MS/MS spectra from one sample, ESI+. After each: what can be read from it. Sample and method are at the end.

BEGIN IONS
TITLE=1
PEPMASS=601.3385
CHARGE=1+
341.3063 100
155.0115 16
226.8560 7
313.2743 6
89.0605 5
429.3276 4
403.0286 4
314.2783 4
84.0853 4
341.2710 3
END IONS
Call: Ion formula C27H54O12P+; adduct and structure open. A better scan would help confirm this. Retention time: 156 s. CE 25.

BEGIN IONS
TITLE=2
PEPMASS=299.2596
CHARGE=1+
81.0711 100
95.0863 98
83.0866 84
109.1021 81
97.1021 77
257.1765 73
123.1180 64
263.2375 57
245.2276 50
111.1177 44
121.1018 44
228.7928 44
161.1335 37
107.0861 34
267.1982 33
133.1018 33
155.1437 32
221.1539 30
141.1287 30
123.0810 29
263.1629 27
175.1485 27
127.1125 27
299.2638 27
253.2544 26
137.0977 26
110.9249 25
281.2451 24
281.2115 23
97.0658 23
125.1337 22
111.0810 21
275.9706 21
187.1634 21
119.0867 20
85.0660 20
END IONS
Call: Ion C18H35O3+, likely [M+H]+ of C18H34O3; structure open. (p = 0.76) The spectrum may be mixed. Retention time: 153 s. CE 25.
Chance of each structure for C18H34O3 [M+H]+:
11% FA 18:1+1O, CCCCCCCCC1OC1CCCCCCCC(=O)O
5% 10-Oxooctadecanoic acid, CCCCCCCCC(=O)CCCCCCCCC(=O)O
4% 12-Oxooctadecanoic acid, CCCCCCC(=O)CCCCCCCCCCC(=O)O
80% not listed
Peak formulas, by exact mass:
m/z 81.0711 C6H9+
m/z 83.0866 C6H11+
m/z 85.0660 C5H9O+
m/z 95.0863 C7H11+
m/z 97.0658 C6H9O+
m/z 97.1021 C7H13+
m/z 107.0861 C8H11+
m/z 109.1021 C8H13+
m/z 111.0810 C7H11O+
m/z 111.1177 C8H15+
m/z 119.0867 C9H11+
m/z 121.1018 C9H13+
m/z 123.0810 C8H11O+
m/z 123.1180 C9H15+
m/z 125.1337 C9H17+
m/z 127.1125 C8H15O+
m/z 133.1018 C10H13+
m/z 137.0977 C9H13O+
m/z 141.1287 C9H17O+
m/z 155.1437 C10H19O+
m/z 161.1335 C12H17+
m/z 245.2276 C18H29+
m/z 253.2544 C17H33O+
m/z 299.2638 precursor

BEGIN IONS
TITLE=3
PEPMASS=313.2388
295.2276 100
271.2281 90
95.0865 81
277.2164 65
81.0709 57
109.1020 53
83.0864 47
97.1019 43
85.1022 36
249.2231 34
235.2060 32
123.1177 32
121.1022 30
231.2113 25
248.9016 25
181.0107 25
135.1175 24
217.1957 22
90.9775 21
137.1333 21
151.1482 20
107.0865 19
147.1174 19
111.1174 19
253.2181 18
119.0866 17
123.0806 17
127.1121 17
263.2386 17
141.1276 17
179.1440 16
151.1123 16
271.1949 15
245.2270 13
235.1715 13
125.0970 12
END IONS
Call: Ion formula C18H33O4+; adduct and structure open. (p = 0.98) The spectrum may be mixed. Retention time: 154 s. CE 25.
Peak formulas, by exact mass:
m/z 81.0709 C6H9+
m/z 83.0864 C6H11+
m/z 85.1022 C6H13+
m/z 95.0865 C7H11+
m/z 97.1019 C7H13+
m/z 107.0865 C8H11+
m/z 109.1020 C8H13+
m/z 111.1174 C8H15+
m/z 119.0866 C9H11+
m/z 121.1022 C9H13+
m/z 123.0806 C8H11O+
m/z 123.1177 C9H15+
m/z 125.0970 C8H13O+
m/z 127.1121 C8H15O+
m/z 135.1175 C10H15+
m/z 137.1333 C10H17+
m/z 141.1276 C9H17O+
m/z 147.1174 C11H15+
m/z 151.1123 C10H15O+
m/z 179.1440 C12H19O+
m/z 235.1715 C15H23O2+
m/z 249.2231 C17H29O+
m/z 253.2181 C16H29O2+
m/z 271.2281 C16H31O3+

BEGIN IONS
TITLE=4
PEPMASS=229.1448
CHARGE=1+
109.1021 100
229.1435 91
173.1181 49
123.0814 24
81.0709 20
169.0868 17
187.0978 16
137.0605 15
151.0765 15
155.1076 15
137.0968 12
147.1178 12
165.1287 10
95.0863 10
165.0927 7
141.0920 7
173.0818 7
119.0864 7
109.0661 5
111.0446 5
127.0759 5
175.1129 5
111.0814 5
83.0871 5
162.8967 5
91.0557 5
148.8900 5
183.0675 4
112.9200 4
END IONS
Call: Ranked ion formulas (unconfirmed): C12H21O4+ 0.90. The first would be C12H20O4 as [M+H]+. If C12H21O4+: main product ions: 187.0978 C9H15O4+, 175.1129 C12H15O+, 173.1181 C9H17O3+, 173.0818 C8H13O4+, 169.0868 C9H13O3+, 165.1287 C11H17O+, 165.0927 C10H13O2+, 155.1076 C9H15O2+, 151.0765 C9H11O2+, 147.1178 C11H15+, 141.0920 C8H13O2+, 137.0968 C9H13O+, 127.0759 C7H11O2+, 123.0814 C8H11O+, 119.0864 C9H11+, 111.0814 C7H11O+, 111.0446 C6H7O2+, 109.1021 C8H13+, 109.0661 C7H9O+, 95.0863 C7H11+, 91.0557 C7H7+, 83.0871 C6H11+, 81.0709 C6H9+. Mass differences fit C3H6 to 187.0978. Retention time: 157 s. CE 25.

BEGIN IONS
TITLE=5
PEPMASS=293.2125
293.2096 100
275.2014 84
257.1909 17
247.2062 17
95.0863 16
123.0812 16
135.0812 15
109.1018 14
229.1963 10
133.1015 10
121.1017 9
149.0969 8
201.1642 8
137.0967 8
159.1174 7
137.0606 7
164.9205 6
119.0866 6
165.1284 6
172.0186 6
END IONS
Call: Mass differences fit CH2O2 + H2O to 229.1963. Low-mass fragments fit 165.1284 C11H17O+, 135.0812 C9H11O+, 123.0812 C8H11O+, 121.1017 C9H13+, 119.0866 C9H11+, 109.1018 C8H13+, 95.0863 C7H11+. Retention time: 154 s. CE 25.

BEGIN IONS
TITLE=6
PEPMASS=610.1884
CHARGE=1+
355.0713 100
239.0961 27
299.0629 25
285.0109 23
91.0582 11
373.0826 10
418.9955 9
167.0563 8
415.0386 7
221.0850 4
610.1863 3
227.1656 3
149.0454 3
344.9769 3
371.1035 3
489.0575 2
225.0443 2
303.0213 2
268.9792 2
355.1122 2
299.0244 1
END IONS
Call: Likely siloxane background ion. (p = 0.95). Retention time: 158 s. CE 25.

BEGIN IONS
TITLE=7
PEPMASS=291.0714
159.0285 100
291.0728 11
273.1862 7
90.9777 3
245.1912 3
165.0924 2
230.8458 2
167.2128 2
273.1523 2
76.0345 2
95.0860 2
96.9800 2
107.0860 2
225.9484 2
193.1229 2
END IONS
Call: Tentatively Inosine, O=c1nc[nH]c2c1ncn2C1OC(CO)C(O)C1O (C10H12N4O5, [M+Na]+). The call may need more than this one scan. (p = 0.63). Retention time: 154 s. CE 25.
Chance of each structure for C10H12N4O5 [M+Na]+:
63% Inosine, O=c1nc[nH]c2c1ncn2C1OC(CO)C(O)C1O
37% not listed
Peak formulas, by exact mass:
m/z 159.0285 C5H4N4NaO+
m/z 291.0728 precursor

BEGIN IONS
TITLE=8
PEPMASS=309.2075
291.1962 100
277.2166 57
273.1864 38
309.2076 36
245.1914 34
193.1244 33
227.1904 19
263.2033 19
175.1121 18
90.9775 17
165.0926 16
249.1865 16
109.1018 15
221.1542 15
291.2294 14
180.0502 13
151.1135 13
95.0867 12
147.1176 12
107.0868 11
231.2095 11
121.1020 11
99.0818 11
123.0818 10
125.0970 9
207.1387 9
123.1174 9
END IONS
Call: Ion formula C18H29O4+; adduct and structure open. Retention time: 155 s. CE 25.

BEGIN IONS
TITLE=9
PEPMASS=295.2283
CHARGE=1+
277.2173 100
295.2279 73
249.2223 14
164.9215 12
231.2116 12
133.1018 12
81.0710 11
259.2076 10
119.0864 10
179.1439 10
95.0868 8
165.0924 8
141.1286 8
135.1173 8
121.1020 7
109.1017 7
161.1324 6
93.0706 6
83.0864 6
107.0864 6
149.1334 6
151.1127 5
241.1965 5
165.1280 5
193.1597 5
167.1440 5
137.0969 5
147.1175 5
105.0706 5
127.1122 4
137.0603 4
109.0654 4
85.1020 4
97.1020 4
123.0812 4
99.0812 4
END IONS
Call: Ion C18H31O3+, likely [M+H]+ of C18H30O3; structure open. Retention time: 157 s. CE 25.

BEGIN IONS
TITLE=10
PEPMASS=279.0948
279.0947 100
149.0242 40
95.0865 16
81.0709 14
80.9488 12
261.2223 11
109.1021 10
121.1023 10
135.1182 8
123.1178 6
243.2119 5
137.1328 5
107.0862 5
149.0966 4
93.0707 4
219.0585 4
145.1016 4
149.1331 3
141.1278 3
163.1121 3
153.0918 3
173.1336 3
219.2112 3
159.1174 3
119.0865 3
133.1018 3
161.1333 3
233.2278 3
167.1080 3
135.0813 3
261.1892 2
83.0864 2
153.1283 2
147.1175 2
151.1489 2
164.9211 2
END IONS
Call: Ion formula probably C18H16OP+. The call may need more than this one scan. The spectrum may be mixed. Retention time: 155 s. CE 25.

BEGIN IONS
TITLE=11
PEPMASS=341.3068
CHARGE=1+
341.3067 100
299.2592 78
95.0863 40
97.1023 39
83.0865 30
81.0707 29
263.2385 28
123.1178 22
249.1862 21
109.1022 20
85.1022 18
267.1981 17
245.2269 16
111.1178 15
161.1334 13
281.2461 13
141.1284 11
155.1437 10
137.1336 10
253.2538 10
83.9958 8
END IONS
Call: Ion C21H41O3+, likely [M+H]+ of C21H40O3; structure open. (p = 0.83). Retention time: 157 s. CE 25.
Peak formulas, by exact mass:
m/z 81.0707 C6H9+
m/z 83.0865 C6H11+
m/z 85.1022 C6H13+
m/z 95.0863 C7H11+
m/z 97.1023 C7H13+
m/z 109.1022 C8H13+
m/z 111.1178 C8H15+
m/z 123.1178 C9H15+
m/z 137.1336 C10H17+
m/z 141.1284 C9H17O+
m/z 155.1437 C10H19O+
m/z 161.1334 C12H17+
m/z 253.2538 C17H33O+
m/z 263.2385 C18H31O+
m/z 341.3067 precursor

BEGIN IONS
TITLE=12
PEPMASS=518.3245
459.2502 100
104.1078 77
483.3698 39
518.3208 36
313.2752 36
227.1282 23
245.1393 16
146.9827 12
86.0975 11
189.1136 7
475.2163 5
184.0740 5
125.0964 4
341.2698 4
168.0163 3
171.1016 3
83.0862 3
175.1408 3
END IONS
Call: Ion formula C24H50NNaO7P+; adduct and structure open. The spectrum may be mixed. Retention time: 156 s. CE 25.

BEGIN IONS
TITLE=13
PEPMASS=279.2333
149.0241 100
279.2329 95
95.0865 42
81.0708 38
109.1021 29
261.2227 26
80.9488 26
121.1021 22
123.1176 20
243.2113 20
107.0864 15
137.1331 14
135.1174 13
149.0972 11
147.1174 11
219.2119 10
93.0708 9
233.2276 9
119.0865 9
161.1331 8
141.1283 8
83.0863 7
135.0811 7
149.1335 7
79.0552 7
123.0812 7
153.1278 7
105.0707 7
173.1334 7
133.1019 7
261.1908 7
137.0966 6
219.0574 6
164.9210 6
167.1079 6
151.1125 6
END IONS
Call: Ion formula C18H31O2+; adduct and structure open. (p = 1.00). Retention time: 154 s. CE 25.
Peak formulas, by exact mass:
m/z 79.0552 C6H7+
m/z 81.0708 C6H9+
m/z 83.0863 C6H11+
m/z 93.0708 C7H9+
m/z 95.0865 C7H11+
m/z 105.0707 C8H9+
m/z 107.0864 C8H11+
m/z 109.1021 C8H13+
m/z 119.0865 C9H11+
m/z 121.1021 C9H13+
m/z 123.0812 C8H11O+
m/z 123.1176 C9H15+
m/z 133.1019 C10H13+
m/z 135.0811 C9H11O+
m/z 135.1174 C10H15+
m/z 137.0966 C9H13O+
m/z 137.1331 C10H17+
m/z 141.1283 C9H17O+
m/z 147.1174 C11H15+
m/z 149.0972 C10H13O+
m/z 149.1335 C11H17+
m/z 151.1125 C10H15O+
m/z 153.1278 C10H17O+
m/z 161.1331 C12H17+
m/z 167.1079 C10H15O2+
m/z 219.2119 C16H27+
m/z 233.2276 C17H29+
m/z 261.2227 C18H29O+
m/z 279.2329 precursor

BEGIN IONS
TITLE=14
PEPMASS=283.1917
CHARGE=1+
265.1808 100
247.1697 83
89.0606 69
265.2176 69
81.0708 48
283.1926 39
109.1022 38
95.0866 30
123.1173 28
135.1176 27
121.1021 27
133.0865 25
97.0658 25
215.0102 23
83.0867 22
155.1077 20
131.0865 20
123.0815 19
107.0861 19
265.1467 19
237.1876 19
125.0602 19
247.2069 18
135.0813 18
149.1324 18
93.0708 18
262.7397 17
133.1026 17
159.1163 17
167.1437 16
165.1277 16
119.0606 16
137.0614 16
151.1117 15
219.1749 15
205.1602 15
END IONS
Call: Ion formula C16H27O4+; adduct and structure open. (p = 0.99) The spectrum may be mixed. Retention time: 155 s. CE 25.
Peak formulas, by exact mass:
m/z 81.0708 C6H9+
m/z 83.0867 C6H11+
m/z 93.0708 C7H9+
m/z 95.0866 C7H11+
m/z 97.0658 C6H9O+
m/z 107.0861 C8H11+
m/z 109.1022 C8H13+
m/z 121.1021 C9H13+
m/z 123.0815 C8H11O+
m/z 123.1173 C9H15+
m/z 125.0602 C7H9O2+
m/z 131.0865 C10H11+
m/z 133.1026 C10H13+
m/z 135.0813 C9H11O+
m/z 135.1176 C10H15+
m/z 137.0614 C8H9O2+
m/z 155.1077 C9H15O2+
m/z 167.1437 C11H19O+
m/z 205.1602 C14H21O+
m/z 237.1876 C15H25O2+
m/z 283.1926 precursor

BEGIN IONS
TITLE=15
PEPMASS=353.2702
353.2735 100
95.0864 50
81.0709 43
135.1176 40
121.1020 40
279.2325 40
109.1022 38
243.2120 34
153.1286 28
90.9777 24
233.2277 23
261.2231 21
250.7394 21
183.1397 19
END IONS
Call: Tentatively the lipid MG 18:3 (C21H36O4, [M+H]+). (p = 0.69). Retention time: 153 s. CE 25.
Peak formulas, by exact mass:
m/z 81.0709 C6H9+
m/z 95.0864 C7H11+
m/z 109.1022 C8H13+
m/z 121.1020 C9H13+
m/z 135.1176 C10H15+
m/z 153.1286 C10H17O+
m/z 183.1397 C11H19O2+
m/z 233.2277 C17H29+
m/z 243.2120 C18H27+
m/z 261.2231 C18H29O+
m/z 353.2735 precursor

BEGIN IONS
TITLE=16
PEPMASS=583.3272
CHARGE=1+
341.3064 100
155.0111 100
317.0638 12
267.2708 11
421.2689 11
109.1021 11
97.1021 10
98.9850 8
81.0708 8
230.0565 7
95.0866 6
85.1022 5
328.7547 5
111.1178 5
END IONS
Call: Ion formula probably C27H52O11P+. Likely class: Glycerophospholipids. (p = 0.88). Retention time: 156 s. CE 25.
Peak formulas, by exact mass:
m/z 81.0708 C6H9+
m/z 85.1022 C6H13+
m/z 95.0866 C7H11+
m/z 97.1021 C7H13+
m/z 98.9850 H4O4P+
m/z 109.1021 C8H13+
m/z 111.1178 C8H15+
m/z 155.0111 C3H8O5P+
m/z 267.2708 C18H35O+

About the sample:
Organism: Mus musculus
Mass spectrometer: Thermo Q Exactive Plus Orbitrap
Study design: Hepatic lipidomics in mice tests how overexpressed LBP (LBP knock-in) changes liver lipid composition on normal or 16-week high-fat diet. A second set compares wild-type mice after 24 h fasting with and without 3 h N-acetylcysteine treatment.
Sample metadata: time: 16 weeks; method: positive mode, reversed phase C18; treatment: normal diet; genotype: LBP overexpression knock-in (LBP KI/KI); material: liver
Dataset: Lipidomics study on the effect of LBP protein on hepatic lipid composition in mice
